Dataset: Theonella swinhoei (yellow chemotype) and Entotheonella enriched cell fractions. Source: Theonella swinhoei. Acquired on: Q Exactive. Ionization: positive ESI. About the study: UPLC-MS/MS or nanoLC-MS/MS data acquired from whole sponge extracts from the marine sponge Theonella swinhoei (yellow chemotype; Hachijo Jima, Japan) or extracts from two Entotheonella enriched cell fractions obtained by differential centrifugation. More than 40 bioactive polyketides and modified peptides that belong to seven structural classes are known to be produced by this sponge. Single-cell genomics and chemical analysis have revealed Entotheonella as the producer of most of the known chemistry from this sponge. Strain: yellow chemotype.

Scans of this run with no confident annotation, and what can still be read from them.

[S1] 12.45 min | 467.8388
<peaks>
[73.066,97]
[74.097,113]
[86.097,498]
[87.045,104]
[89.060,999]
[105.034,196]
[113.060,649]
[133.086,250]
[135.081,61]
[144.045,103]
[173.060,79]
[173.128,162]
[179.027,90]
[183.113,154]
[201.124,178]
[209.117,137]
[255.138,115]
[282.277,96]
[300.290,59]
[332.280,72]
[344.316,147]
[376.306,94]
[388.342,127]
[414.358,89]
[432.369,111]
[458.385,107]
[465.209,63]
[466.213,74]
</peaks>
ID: Small ions: 113.060 C6H9O2+, 89.060 C4H9O2+, 87.045 C4H7O2+, 86.097 C5H12N+, 74.097 C4H12N+, 73.066 C4H9O+. Often a marker: 89.060 (polyethylene glycol unit), 86.097 (leucine or isoleucine immonium); isomers are possible.

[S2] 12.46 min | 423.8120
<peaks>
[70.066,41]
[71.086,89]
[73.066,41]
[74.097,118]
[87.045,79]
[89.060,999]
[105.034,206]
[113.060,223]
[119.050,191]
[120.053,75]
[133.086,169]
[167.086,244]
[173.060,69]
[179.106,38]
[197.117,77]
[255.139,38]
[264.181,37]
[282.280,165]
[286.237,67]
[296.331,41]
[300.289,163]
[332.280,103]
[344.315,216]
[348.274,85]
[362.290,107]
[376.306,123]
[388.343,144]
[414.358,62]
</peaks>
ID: Small ions: 89.060 C4H9O2+, 87.045 C4H7O2+, 74.097 C4H12N+, 71.086 C5H11+. Often a marker: 89.060 (polyethylene glycol unit); isomers are possible.

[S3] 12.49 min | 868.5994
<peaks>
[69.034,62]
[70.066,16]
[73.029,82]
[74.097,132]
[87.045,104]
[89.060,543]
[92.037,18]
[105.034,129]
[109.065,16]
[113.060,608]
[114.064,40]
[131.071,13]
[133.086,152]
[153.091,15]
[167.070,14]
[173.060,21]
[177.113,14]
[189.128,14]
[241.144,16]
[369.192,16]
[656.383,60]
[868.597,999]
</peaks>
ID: Small ions: 113.060 C6H9O2+, 89.060 C4H9O2+, 87.045 C4H7O2+, 74.097 C4H12N+, 73.029 C3H5O2+, 69.034 C4H5O+. Often a marker: 89.060 (polyethylene glycol unit); isomers are possible.

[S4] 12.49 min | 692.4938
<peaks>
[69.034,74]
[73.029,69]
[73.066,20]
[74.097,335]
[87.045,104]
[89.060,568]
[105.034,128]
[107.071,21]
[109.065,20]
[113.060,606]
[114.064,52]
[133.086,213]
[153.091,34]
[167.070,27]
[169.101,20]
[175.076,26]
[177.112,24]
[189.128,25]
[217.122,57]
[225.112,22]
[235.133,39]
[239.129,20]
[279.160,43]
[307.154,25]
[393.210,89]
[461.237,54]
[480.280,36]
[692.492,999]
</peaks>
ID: Small ions: 89.060 C4H9O2+, 87.045 C4H7O2+, 74.097 C4H12N+, 73.029 C3H5O2+, 69.034 C4H5O+. Often a marker: 89.060 (polyethylene glycol unit); isomers are possible.

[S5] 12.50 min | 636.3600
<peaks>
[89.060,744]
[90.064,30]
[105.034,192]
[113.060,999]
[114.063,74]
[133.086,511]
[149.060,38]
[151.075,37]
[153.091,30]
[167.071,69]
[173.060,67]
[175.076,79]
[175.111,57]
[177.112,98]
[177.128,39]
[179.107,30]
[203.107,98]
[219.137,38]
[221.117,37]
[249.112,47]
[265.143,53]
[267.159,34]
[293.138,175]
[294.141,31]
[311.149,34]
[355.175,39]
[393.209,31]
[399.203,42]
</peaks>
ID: Tentative composition C30H54NO13+. This spectrum alone may not be enough to confirm it. Estimated probability 0.57.
Assigned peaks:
- 399.203: C20H31O8+
- 293.138: C16H21O5+
- 265.143: C15H21O4+
- 203.107: C13H15O2+
- 177.112: C8H17O4+
- 175.076: C11H11O2+
- 173.060: C11H9O2+
- 167.071: C9H11O3+
- 113.060: C6H9O2+
- 105.034: C7H5O+
- 89.060: C4H9O2+

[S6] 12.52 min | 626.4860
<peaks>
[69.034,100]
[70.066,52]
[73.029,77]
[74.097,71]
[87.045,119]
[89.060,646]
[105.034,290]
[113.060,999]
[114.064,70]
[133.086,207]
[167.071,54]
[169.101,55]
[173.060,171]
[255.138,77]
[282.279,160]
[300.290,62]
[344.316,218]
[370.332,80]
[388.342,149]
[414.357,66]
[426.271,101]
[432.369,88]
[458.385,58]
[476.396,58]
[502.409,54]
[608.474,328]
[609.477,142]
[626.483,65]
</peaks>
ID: Tentative composition C32H68NO10+. This spectrum alone may not be enough to confirm it. Estimated probability 0.70.
Assigned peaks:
- 626.483: C32H68NO10+ (precursor)
- 608.474: C32H66NO9+ (H2O lost)
- 476.396: C26H54NO6+ (C6H14O4 lost)
- 432.369: C24H50NO5+ (C8H18O5 lost)
- 426.271: C19H40NO9+
- 388.342: C22H46NO4+
- 344.316: C20H42NO3+
- 300.290: C18H38NO2+
- 282.279: C18H36NO+
- 255.138: C17H19O2+
- 173.060: C11H9O2+
- 169.101: C13H13+
- 167.071: C9H11O3+
- 113.060: C6H9O2+
- 105.034: C7H5O+
- 89.060: C4H9O2+
- 87.045: C4H7O2+
- 73.029: C3H5O2+
- 69.034: C4H5O+

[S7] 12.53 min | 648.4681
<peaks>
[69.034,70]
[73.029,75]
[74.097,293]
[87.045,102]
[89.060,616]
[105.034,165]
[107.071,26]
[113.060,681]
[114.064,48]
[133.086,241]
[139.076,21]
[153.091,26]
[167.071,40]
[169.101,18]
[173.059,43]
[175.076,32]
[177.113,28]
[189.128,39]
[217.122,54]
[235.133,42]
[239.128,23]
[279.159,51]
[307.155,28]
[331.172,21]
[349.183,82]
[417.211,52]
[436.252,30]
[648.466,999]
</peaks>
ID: Small ions: 113.060 C6H9O2+, 89.060 C4H9O2+, 87.045 C4H7O2+, 74.097 C4H12N+, 73.029 C3H5O2+, 69.034 C4H5O+. Often a marker: 89.060 (polyethylene glycol unit); isomers are possible.

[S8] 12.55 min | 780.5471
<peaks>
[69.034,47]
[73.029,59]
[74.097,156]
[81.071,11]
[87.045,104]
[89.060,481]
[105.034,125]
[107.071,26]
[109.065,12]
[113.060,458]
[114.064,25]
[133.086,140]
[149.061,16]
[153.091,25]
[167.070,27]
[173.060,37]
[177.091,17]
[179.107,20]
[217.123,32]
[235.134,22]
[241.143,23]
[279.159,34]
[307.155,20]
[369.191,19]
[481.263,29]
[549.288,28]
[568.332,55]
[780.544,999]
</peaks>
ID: Small ions: 113.060 C6H9O2+, 107.071 C4H11O3+, 89.060 C4H9O2+, 87.045 C4H7O2+, 74.097 C4H12N+, 73.029 C3H5O2+, 69.034 C4H5O+. Often a marker: 89.060 (polyethylene glycol unit); isomers are possible.

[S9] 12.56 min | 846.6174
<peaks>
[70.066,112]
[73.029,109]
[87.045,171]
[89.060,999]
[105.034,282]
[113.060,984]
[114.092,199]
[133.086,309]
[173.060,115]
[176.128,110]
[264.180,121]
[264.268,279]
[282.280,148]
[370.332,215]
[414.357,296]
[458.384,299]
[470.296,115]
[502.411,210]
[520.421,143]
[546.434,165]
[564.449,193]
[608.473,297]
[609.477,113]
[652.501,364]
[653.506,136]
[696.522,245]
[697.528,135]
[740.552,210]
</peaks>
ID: Small ions: 114.092 C6H12NO+, 89.060 C4H9O2+, 87.045 C4H7O2+, 73.029 C3H5O2+, 70.066 C4H8N+. Often a marker: 89.060 (polyethylene glycol unit); isomers are possible.

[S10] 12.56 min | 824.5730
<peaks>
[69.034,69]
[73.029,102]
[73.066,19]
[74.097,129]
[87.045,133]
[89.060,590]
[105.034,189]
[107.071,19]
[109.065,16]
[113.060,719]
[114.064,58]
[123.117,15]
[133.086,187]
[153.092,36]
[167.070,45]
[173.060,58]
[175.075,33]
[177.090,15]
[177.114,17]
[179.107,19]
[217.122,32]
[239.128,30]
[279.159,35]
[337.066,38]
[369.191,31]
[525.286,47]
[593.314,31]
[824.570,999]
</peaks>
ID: Small ions: 89.060 C4H9O2+, 87.045 C4H7O2+, 74.097 C4H12N+, 73.029 C3H5O2+, 69.034 C4H5O+. Often a marker: 89.060 (polyethylene glycol unit); isomers are possible.

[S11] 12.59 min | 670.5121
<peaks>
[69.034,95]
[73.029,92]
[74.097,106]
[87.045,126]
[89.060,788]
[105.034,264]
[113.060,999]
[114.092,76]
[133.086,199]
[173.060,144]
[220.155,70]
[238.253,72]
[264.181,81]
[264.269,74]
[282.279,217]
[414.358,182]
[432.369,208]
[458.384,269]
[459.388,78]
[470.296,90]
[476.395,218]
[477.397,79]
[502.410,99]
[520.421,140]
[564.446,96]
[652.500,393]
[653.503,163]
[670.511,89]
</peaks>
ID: Small ions: 114.092 C6H12NO+, 89.060 C4H9O2+, 87.045 C4H7O2+, 74.097 C4H12N+, 73.029 C3H5O2+, 69.034 C4H5O+. Often a marker: 89.060 (polyethylene glycol unit); isomers are possible.

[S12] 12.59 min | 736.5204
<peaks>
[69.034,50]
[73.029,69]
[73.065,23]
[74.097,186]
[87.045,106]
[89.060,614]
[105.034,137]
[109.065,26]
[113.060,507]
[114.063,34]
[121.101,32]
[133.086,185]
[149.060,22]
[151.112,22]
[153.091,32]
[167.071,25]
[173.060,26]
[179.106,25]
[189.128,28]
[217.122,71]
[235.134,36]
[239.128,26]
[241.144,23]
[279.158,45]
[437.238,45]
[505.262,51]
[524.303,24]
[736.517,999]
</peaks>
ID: Small ions: 121.101 C9H13+, 89.060 C4H9O2+, 87.045 C4H7O2+, 74.097 C4H12N+, 73.029 C3H5O2+, 69.034 C4H5O+. Often a marker: 89.060 (polyethylene glycol unit); isomers are possible.

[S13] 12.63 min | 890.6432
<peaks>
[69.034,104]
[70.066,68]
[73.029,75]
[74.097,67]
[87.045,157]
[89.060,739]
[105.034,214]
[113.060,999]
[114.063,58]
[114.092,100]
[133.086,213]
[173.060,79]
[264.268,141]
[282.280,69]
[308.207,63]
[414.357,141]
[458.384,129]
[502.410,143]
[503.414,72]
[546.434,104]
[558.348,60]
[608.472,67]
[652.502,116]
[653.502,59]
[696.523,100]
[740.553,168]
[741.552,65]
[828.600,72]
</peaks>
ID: Small ions: 114.092 C6H12NO+, 113.060 C6H9O2+, 89.060 C4H9O2+, 87.045 C4H7O2+, 74.097 C4H12N+, 73.029 C3H5O2+, 70.066 C4H8N+, 69.034 C4H5O+. Often a marker: 89.060 (polyethylene glycol unit); isomers are possible.

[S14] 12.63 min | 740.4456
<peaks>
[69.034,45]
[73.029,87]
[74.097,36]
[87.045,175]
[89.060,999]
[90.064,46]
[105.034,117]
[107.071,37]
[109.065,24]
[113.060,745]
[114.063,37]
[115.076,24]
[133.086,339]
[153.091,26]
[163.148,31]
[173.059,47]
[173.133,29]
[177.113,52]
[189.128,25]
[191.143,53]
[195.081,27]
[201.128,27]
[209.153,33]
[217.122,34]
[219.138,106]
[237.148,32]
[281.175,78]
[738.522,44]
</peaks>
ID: Candidate ion formulas, none certain: C35H66NO15+ (84% of fragment height). Small ions: 89.060 C4H9O2+, 87.045 C4H7O2+, 73.029 C3H5O2+. Often a marker: 89.060 (polyethylene glycol unit); isomers are possible.

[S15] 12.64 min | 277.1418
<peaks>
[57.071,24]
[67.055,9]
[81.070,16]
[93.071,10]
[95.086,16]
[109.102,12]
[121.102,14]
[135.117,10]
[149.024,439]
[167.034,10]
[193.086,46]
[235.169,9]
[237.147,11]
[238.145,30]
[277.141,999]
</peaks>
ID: Composition C14H22NaO4+; not identified further. Another ion of the same compound would help confirm this.

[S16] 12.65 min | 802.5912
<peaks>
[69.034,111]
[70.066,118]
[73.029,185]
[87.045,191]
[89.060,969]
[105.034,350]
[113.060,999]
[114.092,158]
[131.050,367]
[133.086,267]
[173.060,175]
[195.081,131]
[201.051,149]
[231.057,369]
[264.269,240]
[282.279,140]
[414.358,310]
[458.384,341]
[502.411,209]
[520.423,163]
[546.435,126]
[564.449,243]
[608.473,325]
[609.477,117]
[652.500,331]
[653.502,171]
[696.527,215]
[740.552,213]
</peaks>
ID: Small ions: 114.092 C6H12NO+, 113.060 C6H9O2+, 89.060 C4H9O2+, 87.045 C4H7O2+, 73.029 C3H5O2+, 70.066 C4H8N+, 69.034 C4H5O+. Often a marker: 89.060 (polyethylene glycol unit); isomers are possible.

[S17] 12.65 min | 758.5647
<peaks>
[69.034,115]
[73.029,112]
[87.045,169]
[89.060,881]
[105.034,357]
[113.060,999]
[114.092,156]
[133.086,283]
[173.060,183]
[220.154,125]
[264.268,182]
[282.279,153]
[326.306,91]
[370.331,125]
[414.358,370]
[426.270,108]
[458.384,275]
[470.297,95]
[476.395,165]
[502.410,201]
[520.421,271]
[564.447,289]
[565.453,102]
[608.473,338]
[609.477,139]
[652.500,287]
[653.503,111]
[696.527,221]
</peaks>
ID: Small ions: 113.060 C6H9O2+, 89.060 C4H9O2+, 87.045 C4H7O2+, 73.029 C3H5O2+, 69.034 C4H5O+. Often a marker: 89.060 (polyethylene glycol unit); isomers are possible.

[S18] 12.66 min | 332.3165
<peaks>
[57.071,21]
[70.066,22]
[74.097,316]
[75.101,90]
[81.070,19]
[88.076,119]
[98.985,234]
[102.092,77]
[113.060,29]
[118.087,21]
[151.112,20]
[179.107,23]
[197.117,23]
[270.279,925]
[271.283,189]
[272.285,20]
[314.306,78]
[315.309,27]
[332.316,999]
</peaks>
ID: Ion C19H42NO3+, likely [M+H]+ of C19H41NO3; structure open. Estimated probability 0.78.
Assigned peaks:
- 332.316: C19H42NO3+ (precursor)
- 314.306: C19H40NO2+ (H2O lost)
- 270.279: C17H36NO+ (C2H6O2 lost)
- 102.092: C5H12NO+
- 88.076: C4H10NO+
- 74.097: C4H12N+
Ranked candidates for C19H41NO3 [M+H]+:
- CCCCCCCCCCCCCN(CCO)CCOCCO (in silico) (16%)
- other (84%)

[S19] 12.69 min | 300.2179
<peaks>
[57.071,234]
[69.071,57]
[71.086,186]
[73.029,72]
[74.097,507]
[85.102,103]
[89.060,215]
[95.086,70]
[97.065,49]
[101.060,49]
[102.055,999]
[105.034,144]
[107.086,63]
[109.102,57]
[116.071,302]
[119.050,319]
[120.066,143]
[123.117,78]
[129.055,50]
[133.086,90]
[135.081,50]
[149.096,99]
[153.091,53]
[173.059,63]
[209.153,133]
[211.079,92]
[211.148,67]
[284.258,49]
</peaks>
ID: Tentatively the lipid FA 12:1 amide of threonine (C16H29NO4, [M+H]+). Estimated probability 0.53.
Assigned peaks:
- 211.148: C16H19+ (H11NO4 lost)
- 149.096: C10H13O+ (C6H17NO3 lost)
- 135.081: C9H11O+ (C7H19NO3 lost)
- 129.055: C6H9O3+ (C10H21NO lost)
- 123.117: C9H15+ (C7H15NO4 lost)
- 120.066: C4H10NO3+ (C12H20O lost)
- 119.050: C8H7O+ (C8H23NO3 lost)
- 116.071: C5H10NO2+ (C11H20O2 lost)
- 109.102: C8H13+ (C8H17NO4 lost)
- 107.086: C8H11+ (C8H19NO4 lost)
- 105.034: C7H5O+ (C9H25NO3 lost)
- 102.055: C4H8NO2+ (C12H22O2 lost)
- 101.060: C5H9O2+ (C11H21NO2 lost)
- 97.065: C6H9O+
- 95.086: C7H11+
- 85.102: C6H13+
- 74.097: C4H12N+
- 73.029: C3H5O2+
- 71.086: C5H11+
- 69.071: C5H9+
- 57.071: C4H9+
